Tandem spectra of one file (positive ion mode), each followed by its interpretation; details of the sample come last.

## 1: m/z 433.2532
89.0590:783[C4H9O2+] 99.9852:397 115.9945:260[CH3NNaO4+] 146.0670:501 159.0840:409 201.0831:297[C6H14N2NaO4+] 228.1211:999 293.2050:401 300.2107:271[C14H31NNaO4+ loss of C4H7NO4] 323.2385:308 353.2147:249[C16H33O8+ loss of C2H5N2Na] 397.1992:264 400.2196:249 433.2561:769[precursor]
What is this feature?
Best ion formula, uncertain: C18H38N2NaO8+. Another ion of the same compound would help confirm this. Retention 4.0 min.

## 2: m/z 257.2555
82.9441:8 97.0977:10 143.0748:7 155.1640:8 169.9748:9 171.1381:8 195.1375:9 203.1814:12 211.1150:9 212.1481:6 212.2000:370[C13H26NO+ loss of C2H7N] 213.2020:37 214.2029:7 257.2566:999[precursor]
What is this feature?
Tentatively N-[3-(dimethylamino)propyl]decanamide, CCCCCCCCCC(=O)NCCCN(C)C (C15H32N2O, [M+H]+). Retention 4.0 min.
Chance of each structure for C15H32N2O [M+H]+: N-[3-(dimethylamino)propyl]decanamide, CCCCCCCCCC(=O)NCCCN(C)C: 0.67; something else: 0.33

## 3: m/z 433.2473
197.9591:235 228.1187:999[C9H19NNaO4+] 242.2119:244[C14H28NO2+ loss of C4H10NNaO6] 266.1673:173 305.1275:266 331.1015:189 333.1302:288[C11H22N2NaO8+ loss of C7H16] 333.1656:294 340.0222:179 388.2247:216 389.1853:226[C15H30N2NaO8+ loss of C3H8] 391.2152:173 413.1241:247 414.2325:204
Annotation?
Best ion formula, uncertain: C18H38N2NaO8+. Another ion of the same compound would help confirm this. Retention 4.0 min.

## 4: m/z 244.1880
109.0980:22 128.1030:37 163.1451:45 180.1736:52[C12H22N+ loss of CH2O2 + H2O] 181.1585:51[C12H21O+ loss of CH5NO2] 182.1648:21 208.1674:53[C13H22NO+ loss of 2 H2O] 225.1584:42 226.1789:999[C13H24NO2+ loss of H2O] 226.2269:27 227.1833:251 227.2370:22 228.7788:22 235.0798:23
Identity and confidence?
C13H26NO3+; most likely C13H25NO3 as [M+H]+. No structure assigned. This scan alone may not settle the call. Retention 4.1 min.
Chance of each structure for C13H25NO3 [M+H]+: N-Undecanoylglycine, CCCCCCCCCCC(=O)NCC(=O)O: 0.18; something else: 0.82

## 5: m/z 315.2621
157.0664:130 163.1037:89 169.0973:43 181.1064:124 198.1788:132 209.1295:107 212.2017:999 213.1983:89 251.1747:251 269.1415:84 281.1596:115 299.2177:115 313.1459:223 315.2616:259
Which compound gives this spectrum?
Ion formula C17H35N2O3+; adduct and structure open. This scan alone may not settle the call. Retention 4.1 min.

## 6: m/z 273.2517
133.1030:110 163.1096:67 186.9798:45 199.1053:108 212.2017:999[C13H26NO+ loss of C2H7NO] 213.2032:313 267.9795:15
What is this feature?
Best ion formula, uncertain: C15H33N2O2+. This scan alone may not settle the call. Retention 4.1 min.

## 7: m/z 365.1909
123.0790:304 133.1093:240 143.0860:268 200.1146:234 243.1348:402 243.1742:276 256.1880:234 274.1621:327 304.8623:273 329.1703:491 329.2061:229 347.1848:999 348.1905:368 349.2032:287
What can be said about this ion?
Best ion formula, uncertain: C20H29O6+. This scan alone may not settle the call. Retention 4.1 min.

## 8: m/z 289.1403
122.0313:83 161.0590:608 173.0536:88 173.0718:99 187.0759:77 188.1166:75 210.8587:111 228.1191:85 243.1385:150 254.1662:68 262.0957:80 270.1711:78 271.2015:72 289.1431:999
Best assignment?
Ion formula C17H21O4+; adduct and structure open. This scan alone may not settle the call. Retention 4.1 min.

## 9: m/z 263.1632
121.0250:81 133.1033:130 135.0789:118[C9H11O+ loss of C7H12O2] 144.9854:70 179.0986:85 199.1111:77[C14H15O+ loss of C2H8O2] 199.1458:332[C15H19+ loss of CH2O2 + H2O] 200.1513:100 202.2011:15 217.1586:205[C15H21O+ loss of CH2O2] 218.1619:118 219.1724:149[C15H23O+ loss of CO2] 221.1555:73[C14H21O2+ loss of C2H2O] 263.1639:999[precursor]
What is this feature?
Best ion formula, uncertain: C16H23O3+. Retention 4.1 min.

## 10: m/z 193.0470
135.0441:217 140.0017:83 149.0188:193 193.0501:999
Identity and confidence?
Best ion formula, uncertain: C10H9O4+. This scan alone may not settle the call. Retention 4.2 min.

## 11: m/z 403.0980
149.0215:91[C8H5O3+] 171.1125:29 180.0887:25 193.0482:999[C10H9O4+] 194.0499:191 237.0744:304[C12H13O5+ loss of C8H6O4] 238.0818:71 297.0358:56[C16H9O6+ loss of C4H10O3] 341.0672:371[C18H13O7+ loss of C2H6O2] 342.0750:62 359.0758:229[C18H15O8+ loss of C2H4O] 360.0817:94 385.0894:662[C20H17O8+ loss of H2O] 386.0999:165
Which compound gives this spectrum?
C20H19O9+; most likely C20H18O9 as [M+H]+. No structure assigned. This scan alone may not settle the call. Retention 4.2 min.
Chance of each structure for C20H18O9 [M+H]+: O=C(O)c1ccc(C(=O)OCCOC(=O)c2ccc(C(=O)OCCO)cc2)cc1: 0.45; O=C(O)c1ccc(C(=O)OCCOCCOC(=O)c2ccc(C(=O)O)cc2)cc1: 0.03; something else: 0.52

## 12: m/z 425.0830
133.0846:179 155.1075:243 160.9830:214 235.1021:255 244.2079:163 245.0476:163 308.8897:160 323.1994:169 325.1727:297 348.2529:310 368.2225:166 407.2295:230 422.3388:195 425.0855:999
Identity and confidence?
Ion formula C20H18NaO9+; adduct and structure open. Another ion of the same compound would help confirm this. Retention 4.2 min.

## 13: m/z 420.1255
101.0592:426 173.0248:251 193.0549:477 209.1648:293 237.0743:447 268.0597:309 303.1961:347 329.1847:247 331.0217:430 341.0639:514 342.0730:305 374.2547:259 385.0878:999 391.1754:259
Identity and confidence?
Ion formula C20H22NO9+; adduct and structure open. This scan alone may not settle the call. Retention 4.2 min.

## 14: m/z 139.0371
95.0485:350[C6H7O+ loss of CO2] 120.5247:28 121.0285:149[C7H5O2+ loss of H2O] 121.2404:112 139.0373:999[precursor]
Which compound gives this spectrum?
C7H7O3+; most likely C7H6O3 as [M+H]+. No structure assigned. Retention 4.2 min.

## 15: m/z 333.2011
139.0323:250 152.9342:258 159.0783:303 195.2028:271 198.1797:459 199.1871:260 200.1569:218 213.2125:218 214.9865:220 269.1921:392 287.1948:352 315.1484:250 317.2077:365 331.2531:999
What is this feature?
Neutral losses: CH2O2 to 287.1948. Retention 4.2 min.

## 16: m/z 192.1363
91.0530:47[C7H7+ loss of C5H11NO] 119.0503:189[C8H7O+ loss of C4H11N] 173.0892:43 192.1361:999[precursor]
Annotation?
Best ion formula, uncertain: C12H18NO+. Retention 4.2 min.

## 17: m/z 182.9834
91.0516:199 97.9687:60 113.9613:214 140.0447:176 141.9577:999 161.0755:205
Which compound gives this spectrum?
Likely inorganic or metal-containing ion. This scan alone may not settle the call. Retention 4.3 min.

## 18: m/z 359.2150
196.0764:93 204.1828:97 273.2205:302 277.1791:202 299.1591:200[C17H24NaO3+ loss of C3H8O] 301.2129:136 319.2244:525 320.2243:127 321.0801:84 321.2439:87 323.1954:103 341.2109:219[C20H30NaO3+ loss of H2O] 357.1707:112 359.2196:999[precursor]
Which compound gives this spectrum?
Best ion formula, uncertain: C20H32NaO4+. This scan alone may not settle the call. Retention 4.3 min.

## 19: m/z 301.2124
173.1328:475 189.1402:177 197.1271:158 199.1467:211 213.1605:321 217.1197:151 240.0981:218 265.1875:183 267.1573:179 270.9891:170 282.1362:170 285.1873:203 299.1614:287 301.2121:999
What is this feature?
Best ion formula, uncertain: C20H29O2+. This scan alone may not settle the call. Retention 4.3 min.

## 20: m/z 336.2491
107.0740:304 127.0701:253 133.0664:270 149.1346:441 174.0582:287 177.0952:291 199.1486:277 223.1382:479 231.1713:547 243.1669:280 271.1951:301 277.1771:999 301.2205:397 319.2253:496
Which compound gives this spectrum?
Best ion formula, uncertain: C20H34NO3+. This scan alone may not settle the call. Some main peaks are unassigned, so the spectrum may be mixed. Retention 4.3 min.

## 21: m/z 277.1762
97.0629:18[C6H9O+ loss of C11H16O2] 109.0651:20[C7H9O+ loss of C10H16O2] 111.0809:20[C7H11O+ loss of C10H14O2] 121.0998:36[C9H13+ loss of C8H12O3] 123.0793:25[C8H11O+ loss of C9H14O2] 149.0966:9[C10H13O+ loss of C7H12O2] 167.1050:16[C10H15O2+ loss of C7H10O] 173.1310:15[C13H17+ loss of C4H8O3] 213.1623:40[C16H21+ loss of CH2O2 + H2O] 214.1673:9 231.1723:130[C16H23O+ loss of CH2O2] 232.1745:14 259.1711:12[C17H23O2+ loss of H2O] 277.1780:999[precursor]
What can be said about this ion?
Best ion formula, uncertain: C17H25O3+. Retention 4.3 min.

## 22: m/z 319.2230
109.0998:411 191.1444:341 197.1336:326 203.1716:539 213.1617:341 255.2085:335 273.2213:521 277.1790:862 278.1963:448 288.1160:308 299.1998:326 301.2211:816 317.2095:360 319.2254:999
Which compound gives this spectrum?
Ion formula C20H31O3+; adduct and structure open. This scan alone may not settle the call. Retention 4.3 min.

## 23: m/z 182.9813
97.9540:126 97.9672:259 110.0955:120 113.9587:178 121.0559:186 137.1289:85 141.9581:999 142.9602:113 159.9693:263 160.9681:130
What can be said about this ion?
Likely inorganic or metal-containing ion. Retention 4.3 min.

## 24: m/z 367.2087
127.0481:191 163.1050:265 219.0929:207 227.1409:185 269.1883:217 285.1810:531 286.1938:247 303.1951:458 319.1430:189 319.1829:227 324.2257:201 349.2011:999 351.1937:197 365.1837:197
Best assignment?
Best ion formula, uncertain: C20H31O6+. This scan alone may not settle the call. Some main peaks are unassigned, so the spectrum may be mixed. Retention 4.3 min.

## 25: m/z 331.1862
107.0856:19[C8H11+] 143.0785:14 157.0732:19 171.0770:40 188.0847:34 203.1045:258[C13H15O2+ loss of C7H12O2] 204.1152:20 227.1379:16 230.1243:19 267.1753:30[C19H23O+ loss of CH2O2 + H2O] 286.1872:16 303.1704:13 313.1812:24[C20H25O3+ loss of H2O] 331.1894:999[precursor]
Best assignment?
C20H27O4+; most likely C20H26O4 as [M+H]+. No structure assigned. This scan alone may not settle the call. Retention 4.4 min.

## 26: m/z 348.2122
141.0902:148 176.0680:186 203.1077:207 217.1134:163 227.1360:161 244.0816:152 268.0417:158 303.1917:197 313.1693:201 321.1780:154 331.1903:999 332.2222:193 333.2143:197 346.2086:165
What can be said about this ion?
Best ion formula, uncertain: C20H30NO4+. This scan alone may not settle the call. Retention 4.4 min.

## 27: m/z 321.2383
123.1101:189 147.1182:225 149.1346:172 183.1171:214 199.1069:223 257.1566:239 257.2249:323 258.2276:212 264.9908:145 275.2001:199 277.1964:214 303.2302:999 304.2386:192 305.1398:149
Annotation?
Ion formula C20H33O3+; adduct and structure open. This scan alone may not settle the call. Some main peaks are unassigned, so the spectrum may be mixed. Retention 4.4 min.

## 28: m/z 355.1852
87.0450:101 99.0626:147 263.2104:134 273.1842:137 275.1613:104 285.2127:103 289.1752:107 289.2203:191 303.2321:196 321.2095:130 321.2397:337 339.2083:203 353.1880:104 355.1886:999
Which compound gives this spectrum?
Best ion formula, uncertain: C20H28NaO4+. Another ion of the same compound would help confirm this. Retention 4.4 min.

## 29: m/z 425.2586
103.0766:57[C5H11O2+] 117.0911:38[C6H13O2+] 243.0890:43 270.2422:819[C16H32NO2+ loss of C4H6NNaO4] 271.2423:163 272.2441:38 325.1799:38 335.2673:46 359.2152:44 381.1254:67 393.2213:40 407.2682:35 410.2354:45 425.2596:999[precursor]
Annotation?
C20H38N2NaO6+; most likely C20H38N2O6 as [M+Na]+. No structure assigned. This scan alone may not settle the call. Retention 4.5 min.
Chance of each structure for C20H38N2O6 [M+Na]+: CCCCCCCCCCCC(=O)N(CCO)CCN(CC(=O)O)CC(=O)O: 0.29; CCCCCCCCCCCCN(CCN(CC(=O)O)CC(=O)O)CC(=O)O: 0.04; something else: 0.67

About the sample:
Species: Homo sapiens
MS platform: maXis
Study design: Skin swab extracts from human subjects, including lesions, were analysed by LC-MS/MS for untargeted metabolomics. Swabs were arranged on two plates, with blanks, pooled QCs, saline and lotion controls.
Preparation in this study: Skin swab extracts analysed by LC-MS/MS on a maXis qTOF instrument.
Run details: material: skin swab extract
Title: skin swabs
Keywords: skin swabs, lesions
